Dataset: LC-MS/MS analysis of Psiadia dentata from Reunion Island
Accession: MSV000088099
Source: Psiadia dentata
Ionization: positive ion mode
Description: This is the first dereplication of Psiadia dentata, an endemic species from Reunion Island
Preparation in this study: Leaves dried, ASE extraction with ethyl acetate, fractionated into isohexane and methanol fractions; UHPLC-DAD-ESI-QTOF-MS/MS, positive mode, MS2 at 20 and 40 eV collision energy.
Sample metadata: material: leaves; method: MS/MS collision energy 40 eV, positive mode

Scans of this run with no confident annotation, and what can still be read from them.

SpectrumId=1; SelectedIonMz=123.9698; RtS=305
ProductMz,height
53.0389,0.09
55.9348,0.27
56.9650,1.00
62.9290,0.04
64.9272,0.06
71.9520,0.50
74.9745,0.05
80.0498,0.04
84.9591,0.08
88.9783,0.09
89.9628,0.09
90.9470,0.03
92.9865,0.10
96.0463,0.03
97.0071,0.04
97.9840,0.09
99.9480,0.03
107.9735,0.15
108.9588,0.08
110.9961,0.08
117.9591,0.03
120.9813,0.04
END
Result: Likely inorganic or metal-containing ion. (p = 0.65)

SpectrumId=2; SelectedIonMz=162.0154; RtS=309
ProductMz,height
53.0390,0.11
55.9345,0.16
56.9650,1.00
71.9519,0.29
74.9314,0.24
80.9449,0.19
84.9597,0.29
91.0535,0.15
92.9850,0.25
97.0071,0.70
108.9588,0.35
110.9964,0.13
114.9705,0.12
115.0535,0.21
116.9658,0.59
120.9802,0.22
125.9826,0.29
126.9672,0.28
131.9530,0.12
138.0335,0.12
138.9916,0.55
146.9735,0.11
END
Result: Likely inorganic or metal-containing ion. (p = 0.80)

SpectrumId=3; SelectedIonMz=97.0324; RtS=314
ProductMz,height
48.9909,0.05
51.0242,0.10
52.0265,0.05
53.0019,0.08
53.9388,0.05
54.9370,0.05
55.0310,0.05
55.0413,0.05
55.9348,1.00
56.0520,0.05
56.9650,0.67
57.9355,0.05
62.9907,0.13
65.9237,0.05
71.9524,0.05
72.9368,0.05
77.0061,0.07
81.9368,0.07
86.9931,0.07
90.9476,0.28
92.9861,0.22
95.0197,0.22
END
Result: Ion formula probably C2H9O2S+. Another ion of the same compound would help confirm this. Some main peaks are unassigned, so the spectrum may be mixed.

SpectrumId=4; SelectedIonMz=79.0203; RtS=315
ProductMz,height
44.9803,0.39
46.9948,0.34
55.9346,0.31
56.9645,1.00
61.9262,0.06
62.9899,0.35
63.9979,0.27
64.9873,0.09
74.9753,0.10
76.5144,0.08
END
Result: Losses from the precursor: CH4O to 46.9948. Fragment formulas: 62.9899 CH3OS+, 46.9948 CH3S+, 44.9803 CHS+. Ion C2H7OS+, likely [M+H]+ of C2H6OS; structure open. Some main peaks are unassigned, so the spectrum may be mixed.

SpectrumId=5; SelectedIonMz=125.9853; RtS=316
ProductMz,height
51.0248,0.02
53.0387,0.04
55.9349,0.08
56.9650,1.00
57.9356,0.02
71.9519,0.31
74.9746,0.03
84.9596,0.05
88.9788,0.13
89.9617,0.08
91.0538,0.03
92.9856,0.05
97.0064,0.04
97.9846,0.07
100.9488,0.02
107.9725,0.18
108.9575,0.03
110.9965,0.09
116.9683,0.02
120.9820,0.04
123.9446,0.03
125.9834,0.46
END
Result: Likely inorganic or metal-containing ion. (p = 0.80)

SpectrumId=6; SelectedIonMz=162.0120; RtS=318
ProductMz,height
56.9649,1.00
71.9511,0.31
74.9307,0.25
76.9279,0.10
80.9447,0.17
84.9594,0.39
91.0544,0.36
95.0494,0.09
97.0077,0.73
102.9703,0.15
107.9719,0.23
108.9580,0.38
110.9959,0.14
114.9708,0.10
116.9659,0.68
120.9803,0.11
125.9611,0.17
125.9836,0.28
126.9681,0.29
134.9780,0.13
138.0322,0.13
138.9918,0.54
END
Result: Likely inorganic or metal-containing ion. (p = 0.80)

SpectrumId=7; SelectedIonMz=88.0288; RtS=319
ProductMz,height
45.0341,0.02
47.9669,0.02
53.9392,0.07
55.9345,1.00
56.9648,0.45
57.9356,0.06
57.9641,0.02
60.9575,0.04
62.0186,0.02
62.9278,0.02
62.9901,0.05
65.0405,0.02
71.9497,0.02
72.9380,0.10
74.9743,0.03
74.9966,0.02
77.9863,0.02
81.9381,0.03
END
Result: Likely inorganic or metal-containing ion. (p = 0.80)

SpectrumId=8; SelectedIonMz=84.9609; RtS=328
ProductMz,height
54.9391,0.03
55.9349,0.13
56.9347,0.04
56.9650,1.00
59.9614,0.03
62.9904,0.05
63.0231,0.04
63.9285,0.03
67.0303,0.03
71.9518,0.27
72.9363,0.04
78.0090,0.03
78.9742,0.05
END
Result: Likely inorganic or metal-containing ion. (p = 0.80)

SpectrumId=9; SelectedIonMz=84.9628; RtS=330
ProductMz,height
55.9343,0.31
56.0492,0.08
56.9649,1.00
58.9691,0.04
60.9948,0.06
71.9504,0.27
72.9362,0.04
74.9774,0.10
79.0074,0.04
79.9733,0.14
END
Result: Likely inorganic or metal-containing ion. (p = 0.80)

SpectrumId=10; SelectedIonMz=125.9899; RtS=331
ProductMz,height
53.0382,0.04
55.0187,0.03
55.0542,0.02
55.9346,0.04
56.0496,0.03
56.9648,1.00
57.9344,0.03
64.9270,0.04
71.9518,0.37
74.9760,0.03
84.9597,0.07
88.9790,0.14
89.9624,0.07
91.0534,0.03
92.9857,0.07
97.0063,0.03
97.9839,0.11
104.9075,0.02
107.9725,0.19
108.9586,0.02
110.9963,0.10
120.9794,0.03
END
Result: Likely inorganic or metal-containing ion. (p = 0.80)

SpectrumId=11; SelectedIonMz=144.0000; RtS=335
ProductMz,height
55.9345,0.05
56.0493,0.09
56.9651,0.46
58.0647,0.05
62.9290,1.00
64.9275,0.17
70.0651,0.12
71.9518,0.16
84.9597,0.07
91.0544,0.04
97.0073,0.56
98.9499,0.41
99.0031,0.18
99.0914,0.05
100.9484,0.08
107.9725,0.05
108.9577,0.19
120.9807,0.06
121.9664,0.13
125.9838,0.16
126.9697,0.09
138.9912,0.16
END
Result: Likely inorganic or metal-containing ion. (p = 0.80)

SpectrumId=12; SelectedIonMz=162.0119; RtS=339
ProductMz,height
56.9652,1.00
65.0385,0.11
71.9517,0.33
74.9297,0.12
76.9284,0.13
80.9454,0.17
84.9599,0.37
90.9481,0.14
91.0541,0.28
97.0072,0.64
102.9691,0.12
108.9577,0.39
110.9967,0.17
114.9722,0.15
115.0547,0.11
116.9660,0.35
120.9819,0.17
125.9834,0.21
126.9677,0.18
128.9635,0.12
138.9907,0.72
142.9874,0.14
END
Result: Likely inorganic or metal-containing ion. (p = 0.80)

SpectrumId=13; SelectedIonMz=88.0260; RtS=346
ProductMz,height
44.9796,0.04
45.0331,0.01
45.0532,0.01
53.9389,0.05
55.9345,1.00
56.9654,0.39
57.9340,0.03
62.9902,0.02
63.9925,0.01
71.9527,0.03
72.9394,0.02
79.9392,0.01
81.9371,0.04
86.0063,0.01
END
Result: Likely inorganic or metal-containing ion. (p = 0.80)

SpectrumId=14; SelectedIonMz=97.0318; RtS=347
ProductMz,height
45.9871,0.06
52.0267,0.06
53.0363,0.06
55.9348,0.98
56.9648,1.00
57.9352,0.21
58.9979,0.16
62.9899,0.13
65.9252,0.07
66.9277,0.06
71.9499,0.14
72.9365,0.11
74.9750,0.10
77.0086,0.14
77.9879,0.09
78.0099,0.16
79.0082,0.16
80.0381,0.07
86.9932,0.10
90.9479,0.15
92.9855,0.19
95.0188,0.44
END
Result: Composition C2H9O2S+; not identified further. Another ion of the same compound would help confirm this. Some main peaks are unassigned, so the spectrum may be mixed.

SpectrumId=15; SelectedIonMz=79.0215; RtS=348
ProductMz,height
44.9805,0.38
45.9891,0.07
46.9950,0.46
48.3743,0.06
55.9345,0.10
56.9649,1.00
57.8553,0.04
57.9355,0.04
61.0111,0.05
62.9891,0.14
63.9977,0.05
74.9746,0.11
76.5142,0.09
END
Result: Losses from the precursor: CH4O to 46.9950. Peaks explained: 62.9891 CH3OS+, 46.9950 CH3S+, 44.9805 CHS+. Composition C2H7OS+; not identified further. Some main peaks are unassigned, so the spectrum may be mixed.

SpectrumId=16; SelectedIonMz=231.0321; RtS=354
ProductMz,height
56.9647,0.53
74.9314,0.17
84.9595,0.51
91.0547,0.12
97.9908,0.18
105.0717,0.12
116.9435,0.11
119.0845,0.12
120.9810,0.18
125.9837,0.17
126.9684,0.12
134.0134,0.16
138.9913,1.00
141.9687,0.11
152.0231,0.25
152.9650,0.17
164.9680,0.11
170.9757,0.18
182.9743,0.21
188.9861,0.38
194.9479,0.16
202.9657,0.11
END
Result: Likely inorganic or metal-containing ion. (p = 0.80)

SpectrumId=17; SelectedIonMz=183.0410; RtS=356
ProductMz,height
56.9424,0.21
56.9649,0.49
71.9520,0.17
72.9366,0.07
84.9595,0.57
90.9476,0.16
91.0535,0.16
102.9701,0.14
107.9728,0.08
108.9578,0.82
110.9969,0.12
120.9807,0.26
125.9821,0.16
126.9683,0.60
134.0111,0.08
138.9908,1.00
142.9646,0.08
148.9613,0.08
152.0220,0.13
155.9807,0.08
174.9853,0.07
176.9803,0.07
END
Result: Reads as calcium adduct ion (CaC4H12N2O2Na+). (p = 0.86)

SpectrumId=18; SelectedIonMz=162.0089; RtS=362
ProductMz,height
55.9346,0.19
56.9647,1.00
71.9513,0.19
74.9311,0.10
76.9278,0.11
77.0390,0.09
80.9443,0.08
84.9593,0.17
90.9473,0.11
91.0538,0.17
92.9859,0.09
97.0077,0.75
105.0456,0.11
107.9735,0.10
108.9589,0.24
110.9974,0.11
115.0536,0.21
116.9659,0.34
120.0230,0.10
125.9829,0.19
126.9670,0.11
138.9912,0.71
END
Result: Likely inorganic or metal-containing ion. (p = 0.80)

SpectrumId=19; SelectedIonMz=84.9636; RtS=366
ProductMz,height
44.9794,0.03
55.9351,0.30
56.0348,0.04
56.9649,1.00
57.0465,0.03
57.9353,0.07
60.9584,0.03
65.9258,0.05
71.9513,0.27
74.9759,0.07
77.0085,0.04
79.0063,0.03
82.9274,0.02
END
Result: Likely inorganic or metal-containing ion. (p = 0.80)

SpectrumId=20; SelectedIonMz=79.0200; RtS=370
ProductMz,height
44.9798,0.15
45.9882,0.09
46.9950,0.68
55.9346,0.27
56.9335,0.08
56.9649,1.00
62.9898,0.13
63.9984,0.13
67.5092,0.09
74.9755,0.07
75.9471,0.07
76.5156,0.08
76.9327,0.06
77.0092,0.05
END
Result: Ion C2H7OS+, likely [M+H]+ of C2H6OS; structure open. Some main peaks are unassigned, so the spectrum may be mixed.

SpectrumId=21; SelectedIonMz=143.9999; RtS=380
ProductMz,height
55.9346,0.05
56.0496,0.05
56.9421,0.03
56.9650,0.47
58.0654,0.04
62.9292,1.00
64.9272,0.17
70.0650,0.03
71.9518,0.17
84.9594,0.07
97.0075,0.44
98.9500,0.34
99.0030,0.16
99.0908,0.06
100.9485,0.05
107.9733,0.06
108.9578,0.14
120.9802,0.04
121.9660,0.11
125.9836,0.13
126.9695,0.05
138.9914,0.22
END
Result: Likely inorganic or metal-containing ion. (p = 0.80)

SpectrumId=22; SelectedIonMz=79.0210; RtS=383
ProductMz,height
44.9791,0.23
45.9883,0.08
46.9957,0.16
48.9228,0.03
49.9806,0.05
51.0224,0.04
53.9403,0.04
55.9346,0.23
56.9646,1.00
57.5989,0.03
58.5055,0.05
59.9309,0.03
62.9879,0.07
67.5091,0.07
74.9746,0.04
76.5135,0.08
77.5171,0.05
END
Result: Losses from the precursor: CH4O to 46.9957. Assigned ions: 46.9957 CH3S+, 44.9791 CHS+. Ion C2H7OS+, likely [M+H]+ of C2H6OS; structure open. Some main peaks are unassigned, so the spectrum may be mixed.
